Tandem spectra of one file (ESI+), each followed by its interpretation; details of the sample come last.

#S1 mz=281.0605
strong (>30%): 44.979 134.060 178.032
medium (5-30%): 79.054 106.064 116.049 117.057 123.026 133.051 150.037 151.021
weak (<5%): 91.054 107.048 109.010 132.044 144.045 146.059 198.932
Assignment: C12H13N2O4S+; most likely C12H12N2O4S as [M+H]+. No structure assigned. RT = 4.0 min.
Peaks: 44.979 CHS+ | 79.054 C6H7+ | 106.064 C7H8N+ (C5H5NO4S lost) | 116.049 C8H6N+ (C4H7NO4S lost) | 123.026 C7H7S+ (C5H6N2O4 lost) | 134.060 C8H8NO+ (C4H5NO3S lost) | 146.059 C9H8NO+ (C3H5NO3S lost) | 150.037 C8H8NS+ (C4H5NO4 lost) | 151.021 C8H7OS+ (C4H6N2O3 lost) | 178.032 C9H8NOS+ (C3H5NO3 lost)

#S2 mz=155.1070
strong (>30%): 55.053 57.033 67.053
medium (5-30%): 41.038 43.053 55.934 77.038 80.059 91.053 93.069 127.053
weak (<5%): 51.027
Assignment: C9H15O2+; most likely C9H14O2 as [M+H]+. No structure assigned. RT = 4.0 min.
Peaks: 41.038 C3H5+ (C6H10O2 lost) | 43.053 C3H7+ (C6H8O2 lost) | 55.053 C4H7+ (C5H8O2 lost) | 57.033 C3H5O+ (C6H10O lost) | 67.053 C5H7+ (C4H8O2 lost) | 77.038 C6H5+ (C3H10O2 lost) | 91.053 C7H7+ (C2H8O2 lost) | 93.069 C7H9+ (C2H6O2 lost)

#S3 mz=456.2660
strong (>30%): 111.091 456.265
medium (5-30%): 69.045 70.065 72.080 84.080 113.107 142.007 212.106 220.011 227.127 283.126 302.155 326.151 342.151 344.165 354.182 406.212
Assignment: Small ions: 113.107 C6H13N2+, 84.080 C5H10N+, 72.080 C4H10N+, 70.065 C4H8N+, 69.045 C3H5N2+. Ranked ion formulas (unconfirmed): C21H38N5O4S+, score 0.15. RT = 4.0 min

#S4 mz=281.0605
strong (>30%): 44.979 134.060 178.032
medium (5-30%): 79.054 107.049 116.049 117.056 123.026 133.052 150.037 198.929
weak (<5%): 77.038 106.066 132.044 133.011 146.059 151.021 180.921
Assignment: C12H13N2O4S+; most likely C12H12N2O4S as [M+H]+. No structure assigned. RT = 4.0 min.
Peaks: 44.979 CHS+ | 77.038 C6H5+ | 79.054 C6H7+ | 107.049 C7H7O+ (C5H6N2O3S lost) | 116.049 C8H6N+ (C4H7NO4S lost) | 123.026 C7H7S+ (C5H6N2O4 lost) | 133.011 C8H5S+ (C4H8N2O4 lost) | 134.060 C8H8NO+ (C4H5NO3S lost) | 150.037 C8H8NS+ (C4H5NO4 lost) | 178.032 C9H8NOS+ (C3H5NO3 lost)

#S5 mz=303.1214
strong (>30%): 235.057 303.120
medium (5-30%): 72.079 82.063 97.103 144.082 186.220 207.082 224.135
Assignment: Ion formula probably C15H20NaO5+. A better scan would help confirm this. RT = 4.0 min

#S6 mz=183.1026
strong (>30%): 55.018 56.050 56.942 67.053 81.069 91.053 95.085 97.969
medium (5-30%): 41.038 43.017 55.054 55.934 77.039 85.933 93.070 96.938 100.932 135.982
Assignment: C10H15O3+; most likely C10H14O3 as [M+H]+. No structure assigned. RT = 4.0 min.
Peaks: 41.038 C3H5+ (C7H10O3 lost) | 43.017 C2H3O+ (C8H12O2 lost) | 55.018 C3H3O+ (C7H12O2 lost) | 55.054 C4H7+ (C6H8O3 lost) | 67.053 C5H7+ (C5H8O3 lost) | 77.039 C6H5+ (C4H10O3 lost) | 81.069 C6H9+ (C4H6O3 lost) | 91.053 C7H7+ (C3H8O3 lost) | 93.070 C7H9+ (C3H6O3 lost) | 95.085 C7H11+ (C3H4O3 lost)

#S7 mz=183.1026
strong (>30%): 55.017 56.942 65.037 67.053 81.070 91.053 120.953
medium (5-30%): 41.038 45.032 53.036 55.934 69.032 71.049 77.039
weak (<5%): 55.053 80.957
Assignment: C10H15O3+; most likely C10H14O3 as [M+H]+. No structure assigned. RT = 4.0 min.
Peaks: 41.038 C3H5+ (C7H10O3 lost) | 45.032 C2H5O+ (C8H10O2 lost) | 55.017 C3H3O+ (C7H12O2 lost) | 55.053 C4H7+ (C6H8O3 lost) | 67.053 C5H7+ (C5H8O3 lost) | 69.032 C4H5O+ (C6H10O2 lost) | 71.049 C4H7O+ (C6H8O2 lost) | 77.039 C6H5+ (C4H10O3 lost) | 81.070 C6H9+ (C4H6O3 lost) | 91.053 C7H7+ (C3H8O3 lost)

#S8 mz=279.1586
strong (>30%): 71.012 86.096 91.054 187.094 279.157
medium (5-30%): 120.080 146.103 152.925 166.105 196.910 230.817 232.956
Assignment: Small ions: 91.054 C7H7+, 86.096 C5H12N+, 71.012 C3H3O2+. Possible markers: 91.054 (benzyl or tropylium), 86.096 (leucine or isoleucine immonium). RT = 4.0 min

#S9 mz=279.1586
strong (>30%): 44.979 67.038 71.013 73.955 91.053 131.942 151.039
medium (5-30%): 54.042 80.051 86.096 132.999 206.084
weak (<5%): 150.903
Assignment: Small ions: 86.096 C5H12N+, 71.013 C3H3O2+. RT = 4.0 min

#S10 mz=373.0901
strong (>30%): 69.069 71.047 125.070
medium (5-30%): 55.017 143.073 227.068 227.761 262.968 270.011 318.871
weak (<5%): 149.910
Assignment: Small ions: 69.069 C5H9+, 55.017 C3H3O+. Ranked ion formulas (unconfirmed): C18H18ClN4OS+, score 0.14; C15H21N2O5S2+, score 0.09. RT = 4.1 min

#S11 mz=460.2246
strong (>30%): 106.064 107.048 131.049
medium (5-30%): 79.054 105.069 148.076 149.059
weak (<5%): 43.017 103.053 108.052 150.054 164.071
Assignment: Ion formula probably C27H30N3O4+. RT = 4.1 min.
Peaks: 79.054 C6H7+ | 105.069 C8H9+ | 106.064 C7H8N+ | 107.048 C7H7O+ | 131.049 C9H7O+ | 148.076 C9H10NO+ | 149.059 C9H9O2+

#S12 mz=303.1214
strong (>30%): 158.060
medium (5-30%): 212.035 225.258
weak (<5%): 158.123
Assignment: Ion formula probably C15H20NaO5+. A better scan would help confirm this. Some main peaks are unassigned, so the spectrum may be mixed. RT = 4.1 min

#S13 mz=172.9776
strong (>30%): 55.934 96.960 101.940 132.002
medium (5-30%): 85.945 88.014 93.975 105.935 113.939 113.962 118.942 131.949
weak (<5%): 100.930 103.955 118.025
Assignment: Reads as inorganic or metal-containing ion. RT = 4.1 min

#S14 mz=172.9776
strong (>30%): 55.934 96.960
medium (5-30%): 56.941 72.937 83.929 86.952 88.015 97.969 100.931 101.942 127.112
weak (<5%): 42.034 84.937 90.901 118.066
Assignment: Reads as inorganic or metal-containing ion. RT = 4.1 min

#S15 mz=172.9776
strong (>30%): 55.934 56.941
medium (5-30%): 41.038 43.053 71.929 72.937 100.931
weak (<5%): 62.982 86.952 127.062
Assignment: Reads as inorganic or metal-containing ion. RT = 4.1 min

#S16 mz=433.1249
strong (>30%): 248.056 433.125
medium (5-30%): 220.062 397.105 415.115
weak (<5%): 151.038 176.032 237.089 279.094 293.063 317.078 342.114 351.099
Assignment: C20H21N2O9+; most likely C20H20N2O9 as [M+H]+. No structure assigned. RT = 4.1 min.
Chance of each structure for C20H20N2O9 [M+H]+: Trichodermamide A, COc1ccc2cc(NC(=O)C3=NOC4C(O)C=CC(O)C4(O)C3)c(=O)oc2c1OC: 8% | COc1ccc2cc(OC(=O)C3=NOC4C(O)C=CC(O)C4(O)C3)c(=O)[nH]c2c1OC: 6% | something else: 86%
Peaks: 248.056 C12H10NO5+ (C8H11NO4 lost) | 317.078 C15H13N2O6+ (C5H8O3 lost) | 397.105 C20H17N2O7+ (2 H2O lost) | 415.115 C20H19N2O8+ (H2O lost) | 433.125 C20H21N2O9+ precursor

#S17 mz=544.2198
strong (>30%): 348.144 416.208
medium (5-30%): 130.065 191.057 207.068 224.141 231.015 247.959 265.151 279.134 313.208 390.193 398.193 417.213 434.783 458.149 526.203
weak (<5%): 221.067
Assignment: Mass differences fit H2O to 526.203. Small ions: 130.065 C9H8N+. RT = 4.1 min

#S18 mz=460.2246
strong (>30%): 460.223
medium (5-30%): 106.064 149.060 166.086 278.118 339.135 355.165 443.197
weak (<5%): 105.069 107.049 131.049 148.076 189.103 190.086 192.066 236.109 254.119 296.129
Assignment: C27H30N3O4+; most likely C27H29N3O4 as [M+H]+. No structure assigned. RT = 4.1 min.
Chance of each structure for C27H29N3O4 [M+H]+: NC(CC(=O)NC(CC(=O)NC(CC(=O)O)c1ccccc1)c1ccccc1)c1ccccc1 (in silico): 17% | something else: 83%
Peaks: 105.069 C8H9+ | 106.064 C7H8N+ | 107.049 C7H7O+ | 131.049 C9H7O+ | 148.076 C9H10NO+ | 149.060 C9H9O2+ | 166.086 C9H12NO2+ | 190.086 C11H12NO2+ | 192.066 C10H10NO3+ | 254.119 C16H16NO2+ | 278.118 C18H16NO2+ (C9H14N2O2 lost) | 443.197 C27H27N2O4+ (NH3 lost) | 460.223 C27H30N3O4+ precursor

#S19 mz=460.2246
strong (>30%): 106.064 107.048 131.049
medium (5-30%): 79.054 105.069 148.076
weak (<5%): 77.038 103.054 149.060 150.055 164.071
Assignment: Ion formula probably C27H30N3O4+. RT = 4.1 min.
Peaks: 79.054 C6H7+ | 105.069 C8H9+ | 106.064 C7H8N+ | 107.048 C7H7O+ | 131.049 C9H7O+ | 148.076 C9H10NO+ | 150.055 C8H8NO2+

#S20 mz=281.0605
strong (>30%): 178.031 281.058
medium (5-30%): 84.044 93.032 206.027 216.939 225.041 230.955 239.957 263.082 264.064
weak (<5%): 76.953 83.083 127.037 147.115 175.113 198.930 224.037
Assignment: C12H13N2O4S+; most likely C12H12N2O4S as [M+H]+. No structure assigned. A better scan would help confirm this. RT = 4.1 min.
Peaks: 84.044 C4H6NO+ (C8H7NO3S lost) | 93.032 C6H5O+ (C6H8N2O3S lost) | 178.031 C9H8NOS+ (C3H5NO3 lost) | 206.027 C10H8NO2S+ (C2H5NO2 lost) | 281.058 C12H13N2O4S+ precursor

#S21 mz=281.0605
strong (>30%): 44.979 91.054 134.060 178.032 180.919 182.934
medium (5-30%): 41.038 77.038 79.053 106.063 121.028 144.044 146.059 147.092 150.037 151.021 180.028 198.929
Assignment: C12H13N2O4S+; most likely C12H12N2O4S as [M+H]+. No structure assigned. RT = 4.1 min.
Peaks: 41.038 C3H5+ | 44.979 CHS+ | 77.038 C6H5+ | 79.053 C6H7+ | 91.054 C7H7+ (C5H6N2O4S lost) | 121.028 C7H5O2+ (C5H8N2O2S lost) | 134.060 C8H8NO+ (C4H5NO3S lost) | 144.044 C9H6NO+ (C3H7NO3S lost) | 146.059 C9H8NO+ (C3H5NO3S lost) | 147.092 C9H11N2+ (C3H2O4S lost) | 150.037 C8H8NS+ (C4H5NO4 lost) | 151.021 C8H7OS+ (C4H6N2O3 lost) | 178.032 C9H8NOS+ (C3H5NO3 lost) | 180.028 C8H6NO4+ (C4H7NS lost)

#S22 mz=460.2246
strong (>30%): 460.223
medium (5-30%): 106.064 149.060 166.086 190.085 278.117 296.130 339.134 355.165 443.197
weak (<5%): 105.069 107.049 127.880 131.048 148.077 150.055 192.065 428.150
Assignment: C27H30N3O4+; most likely C27H29N3O4 as [M+H]+. No structure assigned. RT = 4.1 min.
Chance of each structure for C27H29N3O4 [M+H]+: NC(CC(=O)NC(CC(=O)NC(CC(=O)O)c1ccccc1)c1ccccc1)c1ccccc1 (in silico): 17% | something else: 83%
Peaks: 105.069 C8H9+ | 106.064 C7H8N+ | 107.049 C7H7O+ | 131.048 C9H7O+ | 149.060 C9H9O2+ | 150.055 C8H8NO2+ | 166.086 C9H12NO2+ | 190.085 C11H12NO2+ | 192.065 C10H10NO3+ | 278.117 C18H16NO2+ (C9H14N2O2 lost) | 443.197 C27H27N2O4+ (NH3 lost) | 460.223 C27H30N3O4+ precursor

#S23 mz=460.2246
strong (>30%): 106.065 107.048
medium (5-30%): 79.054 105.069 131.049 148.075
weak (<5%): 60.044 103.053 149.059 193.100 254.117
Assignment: Ion formula probably C27H30N3O4+. RT = 4.1 min.
Peaks: 79.054 C6H7+ | 105.069 C8H9+ | 106.065 C7H8N+ | 107.048 C7H7O+ | 131.049 C9H7O+ | 148.075 C9H10NO+

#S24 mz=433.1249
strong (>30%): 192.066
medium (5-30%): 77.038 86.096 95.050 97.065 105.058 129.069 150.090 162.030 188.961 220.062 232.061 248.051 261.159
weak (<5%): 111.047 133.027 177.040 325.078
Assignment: C20H21N2O9+; most likely C20H20N2O9 as [M+H]+. No structure assigned. A better scan would help confirm this. RT = 4.1 min.
Chance of each structure for C20H20N2O9 [M+H]+: Trichodermamide A, COc1ccc2cc(NC(=O)C3=NOC4C(O)C=CC(O)C4(O)C3)c(=O)oc2c1OC: 7% | COc1ccc2cc(OC(=O)C3=NOC4C(O)C=CC(O)C4(O)C3)c(=O)[nH]c2c1OC: 6% | something else: 87%
Peaks: 77.038 C6H5+ | 86.096 C5H12N+ | 95.050 C6H7O+ | 97.065 C6H9O+ | 129.069 C10H9+ | 150.090 C9H12NO+ | 177.040 C6H9O6+ | 192.066 C10H10NO3+ | 232.061 C12H10NO4+

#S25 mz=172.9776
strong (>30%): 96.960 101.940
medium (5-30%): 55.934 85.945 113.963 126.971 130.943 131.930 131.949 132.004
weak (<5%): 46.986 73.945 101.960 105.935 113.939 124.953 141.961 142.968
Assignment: Reads as inorganic or metal-containing ion. RT = 4.1 min

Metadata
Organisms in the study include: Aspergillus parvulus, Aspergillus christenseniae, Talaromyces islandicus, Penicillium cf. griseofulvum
Mass spectrometer: 6545 Q-TOF LC/MS
Project: Production of fungal quinones - problems and prospects MS data
